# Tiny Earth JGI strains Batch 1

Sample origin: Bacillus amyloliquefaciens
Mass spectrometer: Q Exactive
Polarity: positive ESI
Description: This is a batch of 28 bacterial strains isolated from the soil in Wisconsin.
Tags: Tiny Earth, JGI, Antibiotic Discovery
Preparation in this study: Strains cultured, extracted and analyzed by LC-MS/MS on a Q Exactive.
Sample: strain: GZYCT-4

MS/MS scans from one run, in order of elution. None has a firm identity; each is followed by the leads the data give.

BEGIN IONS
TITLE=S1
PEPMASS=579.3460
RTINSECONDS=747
182.1182 100 C10H16NO2+
70.0660 38 C4H8N+
239.1437 27 C17H19O+
135.0445 27 C8H7O2+
267.1390 24 C18H19O2+
221.1329 23 C17H17+
68.0504 20 C4H6N+
145.1017 19 C11H13+
157.1018 17 C12H13+
164.1075 16 C10H14NO+
END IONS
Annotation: Ion formula probably C34H47N2O6+.

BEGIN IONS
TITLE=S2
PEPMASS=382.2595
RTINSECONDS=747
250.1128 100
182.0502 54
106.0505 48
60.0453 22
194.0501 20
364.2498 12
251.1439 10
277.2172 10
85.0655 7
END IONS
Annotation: Mass differences fit H2O to 364.2498. Fragments with one fitting formula: 106.0505 C3H8NO3+, 85.0655 C5H9O+.

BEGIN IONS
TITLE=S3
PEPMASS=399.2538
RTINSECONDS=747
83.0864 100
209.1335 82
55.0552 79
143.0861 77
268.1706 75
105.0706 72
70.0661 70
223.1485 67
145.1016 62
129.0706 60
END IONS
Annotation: Fragments with one fitting formula: 145.1016 C11H13+, 143.0861 C11H11+, 129.0706 C10H9+, 105.0706 C8H9+.

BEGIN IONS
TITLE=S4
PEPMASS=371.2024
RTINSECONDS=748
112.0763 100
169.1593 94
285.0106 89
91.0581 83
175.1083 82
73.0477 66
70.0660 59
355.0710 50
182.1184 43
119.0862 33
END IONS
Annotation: Reads as metal adduct ion. This scan alone may not settle the call.

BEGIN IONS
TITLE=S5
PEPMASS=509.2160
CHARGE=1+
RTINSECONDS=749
335.1510 100
268.0725 91 C14H10N3O3+
267.0884 51 C14H11N4O2+
147.0768 46 C5H11N2O3+
130.0504 26 C5H8NO3+
70.0661 10 C4H8N+
363.1460 4 C20H19N4O3+ (loss of C5H10N2O3)
END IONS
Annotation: Ion formula probably C25H29N6O6+.
Structure candidates for C25H28N6O6 [M+H]+, most likely first: 20% CCC(C)C(NC(=O)c1cccc2nc3c(C(N)=O)cccc3nc12)C(=O)NC(CCC(N)=O)C(=O)O (in silico); 80% not listed

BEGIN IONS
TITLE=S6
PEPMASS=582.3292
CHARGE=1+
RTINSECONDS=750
349.2171 100
367.2275 77
131.0861 73 C10H11+
129.0704 55 C10H9+
155.0860 48 C12H11+
117.0704 47 C9H9+
169.1017 46 C13H13+
93.0706 44 C7H9+
167.0861 42 C13H11+
157.1016 40 C12H13+
END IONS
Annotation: Ion formula probably C30H48NO10+.

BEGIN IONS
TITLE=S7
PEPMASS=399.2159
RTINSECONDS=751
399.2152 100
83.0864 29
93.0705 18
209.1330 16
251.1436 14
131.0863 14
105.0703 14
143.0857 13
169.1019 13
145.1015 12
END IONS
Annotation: Fragments with one fitting formula: 169.1019 C13H13+, 145.1015 C11H13+, 143.0857 C11H11+, 131.0863 C10H11+, 105.0703 C8H9+, 93.0705 C7H9+.

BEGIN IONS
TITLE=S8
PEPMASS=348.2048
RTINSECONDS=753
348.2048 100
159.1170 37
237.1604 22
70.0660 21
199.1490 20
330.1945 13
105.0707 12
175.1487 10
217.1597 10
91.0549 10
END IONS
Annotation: Mass differences fit H2O to 330.1945. Fragments with one fitting formula: 159.1170 C12H15+, 105.0707 C8H9+, 91.0549 C7H7+.

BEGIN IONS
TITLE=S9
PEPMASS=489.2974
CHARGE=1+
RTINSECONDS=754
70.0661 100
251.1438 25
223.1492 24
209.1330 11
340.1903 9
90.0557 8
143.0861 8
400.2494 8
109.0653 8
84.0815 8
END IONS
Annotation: Fragments with one fitting formula: 143.0861 C11H11+, 109.0653 C7H9O+, 90.0557 C3H8NO2+, 84.0815 C5H10N+.

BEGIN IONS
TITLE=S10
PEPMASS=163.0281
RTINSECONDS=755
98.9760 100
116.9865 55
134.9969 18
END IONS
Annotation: Reads as inorganic or metal-containing ion.

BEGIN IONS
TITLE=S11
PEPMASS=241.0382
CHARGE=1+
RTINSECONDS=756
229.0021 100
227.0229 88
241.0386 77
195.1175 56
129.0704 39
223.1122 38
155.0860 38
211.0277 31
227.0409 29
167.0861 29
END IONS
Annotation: Mass differences fit CH2O to 211.0277.

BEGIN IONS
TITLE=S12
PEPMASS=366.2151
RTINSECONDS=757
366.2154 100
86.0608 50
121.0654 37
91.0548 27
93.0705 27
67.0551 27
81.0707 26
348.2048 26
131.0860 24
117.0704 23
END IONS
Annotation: Mass differences fit H2O to 348.2048. Fragments with one fitting formula: 131.0860 C10H11+, 121.0654 C8H9O+, 117.0704 C9H9+, 93.0705 C7H9+, 91.0548 C7H7+, 86.0608 C4H8NO+, 81.0707 C6H9+.

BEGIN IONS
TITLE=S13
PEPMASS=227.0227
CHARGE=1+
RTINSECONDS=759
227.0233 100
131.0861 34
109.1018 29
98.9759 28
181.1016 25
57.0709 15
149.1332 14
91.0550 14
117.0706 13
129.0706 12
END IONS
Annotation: Fragments with one fitting formula: 91.0550 C7H7+.

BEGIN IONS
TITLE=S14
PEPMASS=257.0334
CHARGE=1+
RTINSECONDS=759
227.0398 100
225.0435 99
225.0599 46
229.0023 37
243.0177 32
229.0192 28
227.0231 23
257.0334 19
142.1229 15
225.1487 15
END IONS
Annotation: Mass differences fit C2H4 to 229.0023, CH2O to 227.0231.

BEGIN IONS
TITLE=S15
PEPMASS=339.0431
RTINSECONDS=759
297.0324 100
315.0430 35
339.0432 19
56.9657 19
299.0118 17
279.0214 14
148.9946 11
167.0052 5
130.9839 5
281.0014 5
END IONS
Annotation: Mass differences fit C2H2O to 297.0324, C2H4O2 to 279.0214.

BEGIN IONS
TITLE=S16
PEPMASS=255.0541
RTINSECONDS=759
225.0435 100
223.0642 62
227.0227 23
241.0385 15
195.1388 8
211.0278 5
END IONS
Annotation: Reads as siloxane background ion.

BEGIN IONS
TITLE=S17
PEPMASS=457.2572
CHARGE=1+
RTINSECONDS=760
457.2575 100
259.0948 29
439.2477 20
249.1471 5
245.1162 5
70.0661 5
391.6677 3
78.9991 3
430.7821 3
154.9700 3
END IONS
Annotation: Mass differences fit H2O to 439.2477.

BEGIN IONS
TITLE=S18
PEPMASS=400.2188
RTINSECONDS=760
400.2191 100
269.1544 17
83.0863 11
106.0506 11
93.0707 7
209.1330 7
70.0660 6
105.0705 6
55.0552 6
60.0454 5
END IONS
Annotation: Fragments with one fitting formula: 106.0506 C3H8NO3+, 105.0705 C8H9+, 93.0707 C7H9+, 83.0863 C6H11+.

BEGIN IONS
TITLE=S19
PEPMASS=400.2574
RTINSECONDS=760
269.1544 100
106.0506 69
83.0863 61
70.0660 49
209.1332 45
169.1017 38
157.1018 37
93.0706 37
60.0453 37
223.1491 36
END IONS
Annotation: Fragments with one fitting formula: 169.1017 C13H13+, 157.1018 C12H13+, 106.0506 C3H8NO3+, 93.0706 C7H9+, 83.0863 C6H11+.

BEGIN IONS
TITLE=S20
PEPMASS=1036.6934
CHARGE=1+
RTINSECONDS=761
86.0971 100 C5H12N+
685.4554 46
199.1811 38 C11H23N2O+
227.1760 30 C12H23N2O2+
465.3344 26
1036.6981 24 C53H94N7O13+ precursor
342.2035 14 C16H28N3O5+
441.2730 14 C21H37N4O6+
328.1866 13 C13H24N6O4+•
84.0451 13 C4H6NO+
END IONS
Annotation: Likely formula C53H93N7O13 ([M+H]+, ion C53H94N7O13+). Class: Peptidomimetics.
Structure candidates for C53H93N7O13 [M+H]+, most likely first: 30% Surfactin C, CC(C)CCCCCCCCCC1CC(O)=NC(CCC(=O)O)C(O)=NC(CC(C)C)C(O)=NC(CC(C)C)C(O)=NC(C(C)C)C(O)=NC(CC(=O)O)C(O)=NC(CC(C)C)C(O)=NC(CC(C)C)C(=O)O1; 10% CC(C)CCCCCCCCCCC1OC(=O)C(CC(C)C)NC(=O)C(CC(C)C)NC(=O)C(CC(=O)O)NC(=O)C(C(C)C)NC(=O)C(CC(C)C)NC(=O)C(CC(C)C)NC(=O)C(CCC(=O)O)NC1=O; 8% CCCCCCCCCCCCC1CC(=O)NC(CCC(=O)O)C(=O)NC(CC(C)C)C(=O)NC(CC(C)C)C(=O)NC(C(C)C)C(=O)NC(CC(=O)O)C(=O)NC(CC(C)C)C(=O)NC(CC(C)C)C(=O)O1; 4% CCC(C)CCCCCCCCC1CC(=O)NC(CCC(=O)O)C(=O)NC(CC(C)C)C(=O)NC(CC(C)C)C(=O)NC(C(C)C)C(=O)NC(CC(=O)O)C(=O)NC(CC(C)C)C(=O)NC(C(C)CC)C(=O)O1; 4% CCC(C)CCCCCCCCC1CC(O)=NC(CCC(=O)O)C(O)=NC(CC(C)C)C(O)=NC(CC(C)C)C(O)=NC(C(C)C)C(O)=NC(CC(=O)O)C(O)=NC(CC(C)C)C(O)=NC(CC(C)C)C(=O)O1; 44% not listed

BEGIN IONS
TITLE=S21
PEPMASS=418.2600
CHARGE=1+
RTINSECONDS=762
70.0661 100 C4H8N+
184.1335 17 C10H18NO2+
145.1015 17 C11H13+
209.1325 8 C16H17+
286.1808 8 C18H24NO2+ (loss of C6H12O3)
84.0817 7 C5H10N+
131.0861 7 C10H11+
109.0655 6 C7H9O+
81.0707 6 C6H9+
171.1173 6 C13H15+
END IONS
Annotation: Ion formula probably C24H36NO5+.

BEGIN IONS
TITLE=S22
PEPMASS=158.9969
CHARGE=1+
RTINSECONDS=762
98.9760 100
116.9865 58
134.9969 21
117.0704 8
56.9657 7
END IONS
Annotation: Reads as inorganic or metal-containing ion.

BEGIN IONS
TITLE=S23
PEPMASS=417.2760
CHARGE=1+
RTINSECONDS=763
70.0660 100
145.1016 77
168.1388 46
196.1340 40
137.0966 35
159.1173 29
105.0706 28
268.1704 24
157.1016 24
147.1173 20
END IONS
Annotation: Fragments with one fitting formula: 168.1388 C10H18NO+, 159.1173 C12H15+, 157.1016 C12H13+, 147.1173 C11H15+, 145.1016 C11H13+, 137.0966 C9H13O+, 105.0706 C8H9+.

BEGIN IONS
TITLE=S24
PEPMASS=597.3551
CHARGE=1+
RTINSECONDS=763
182.1181 100 C10H16NO2+
70.0660 23 C4H8N+
136.1124 22 C9H14N+
239.1439 19 C17H19O+
164.1076 16 C10H14NO+
145.1016 16 C11H13+
119.0863 15 C9H11+
267.1382 14 C18H19O2+
157.1016 13 C12H13+
221.1333 13 C17H17+
END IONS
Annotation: Ion formula probably C34H49N2O7+.

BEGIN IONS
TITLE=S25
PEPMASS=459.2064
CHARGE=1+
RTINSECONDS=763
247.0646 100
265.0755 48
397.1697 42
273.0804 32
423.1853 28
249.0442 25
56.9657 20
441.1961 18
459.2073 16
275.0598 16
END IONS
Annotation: Mass differences fit H2O to 441.1961, 2 H2O to 423.1853.

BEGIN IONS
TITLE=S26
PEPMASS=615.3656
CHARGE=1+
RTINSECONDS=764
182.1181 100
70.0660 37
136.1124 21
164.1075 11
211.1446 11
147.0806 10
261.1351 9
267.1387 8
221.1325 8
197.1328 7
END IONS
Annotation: Fragments with one fitting formula: 164.1075 C10H14NO+, 147.0806 C10H11O+, 136.1124 C9H14N+.

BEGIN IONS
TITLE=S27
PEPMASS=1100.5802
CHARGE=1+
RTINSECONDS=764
1083.5509 100
337.2236 31
155.0819 20 C7H11N2O2+
365.2187 19
183.1497 18 C10H19N2O+
187.1085 17 C8H15N2O3+
213.0877 17 C9H13N2O4+
312.1567 10 C14H22N3O5+
252.1348 10 C12H18N3O3+
429.2141 8
END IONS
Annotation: Ion formula C55H78N11O13+; adduct and structure open. Class: Carboxylic acids and derivatives. This scan alone may not settle the call.

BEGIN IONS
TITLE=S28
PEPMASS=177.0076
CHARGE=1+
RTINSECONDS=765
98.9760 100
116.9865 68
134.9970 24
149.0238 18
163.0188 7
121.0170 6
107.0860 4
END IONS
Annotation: Likely calcium adduct ion: CaC4H9O5+.

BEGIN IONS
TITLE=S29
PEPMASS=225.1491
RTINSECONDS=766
225.1491 100 C13H21O3+ precursor
207.0557 5
81.0706 2 C6H9+ (loss of C7H12O3)
169.1017 1
129.0700 1 C10H9+ (loss of C3H12O3)
109.1017 1 C8H13+ (loss of C5H8O3)
155.0857 1 C12H11+ (loss of CH10O3)
91.0550 1 C7H7+ (loss of C6H14O3)
105.0705 1 C8H9+ (loss of C5H12O3)
197.1317 1
END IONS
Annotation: Likely formula C13H20O3 ([M+H]+, ion C13H21O3+).

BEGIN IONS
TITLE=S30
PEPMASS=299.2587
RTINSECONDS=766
299.2587 100 C18H35O3+ precursor
182.1182 67
119.0861 53 C9H11+ (loss of C9H24O3)
57.0708 35 C4H9+
71.0864 32 C5H11+
69.0707 26 C5H9+
91.0549 26 C7H7+
95.0862 25 C7H11+
164.1076 24
131.0859 24 C10H11+ (loss of C8H24O3)
END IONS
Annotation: Ion formula C18H35O3+; adduct and structure open.
